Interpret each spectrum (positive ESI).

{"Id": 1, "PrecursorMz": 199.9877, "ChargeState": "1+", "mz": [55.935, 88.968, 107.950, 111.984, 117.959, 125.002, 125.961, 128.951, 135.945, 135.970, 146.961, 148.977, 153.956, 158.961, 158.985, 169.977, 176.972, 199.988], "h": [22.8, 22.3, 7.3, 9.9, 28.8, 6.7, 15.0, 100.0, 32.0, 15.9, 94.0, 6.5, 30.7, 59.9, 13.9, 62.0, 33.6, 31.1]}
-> Reads as inorganic or metal-containing ion. Eluted at 12.2 min.

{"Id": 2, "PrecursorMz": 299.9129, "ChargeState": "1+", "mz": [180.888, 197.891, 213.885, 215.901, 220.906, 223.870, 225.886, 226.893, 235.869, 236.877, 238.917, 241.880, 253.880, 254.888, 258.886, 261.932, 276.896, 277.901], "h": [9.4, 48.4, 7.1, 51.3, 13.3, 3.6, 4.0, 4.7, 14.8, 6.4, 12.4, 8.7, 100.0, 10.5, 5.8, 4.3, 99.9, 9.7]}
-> Reads as inorganic or metal-containing ion. Eluted at 12.3 min.

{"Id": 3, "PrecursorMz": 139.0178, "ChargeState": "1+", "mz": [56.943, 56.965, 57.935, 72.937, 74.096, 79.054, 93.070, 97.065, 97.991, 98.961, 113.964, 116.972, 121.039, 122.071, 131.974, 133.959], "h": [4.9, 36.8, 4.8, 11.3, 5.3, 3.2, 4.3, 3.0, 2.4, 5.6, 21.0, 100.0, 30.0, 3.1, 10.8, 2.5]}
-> Reads as inorganic or metal-containing ion. Eluted at 12.2 min.

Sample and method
MS platform: Q Exactive
Study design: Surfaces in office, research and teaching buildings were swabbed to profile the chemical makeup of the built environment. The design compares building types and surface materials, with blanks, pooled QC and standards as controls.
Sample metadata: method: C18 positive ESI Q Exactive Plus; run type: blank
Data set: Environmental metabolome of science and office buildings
Keywords: built environment
Repository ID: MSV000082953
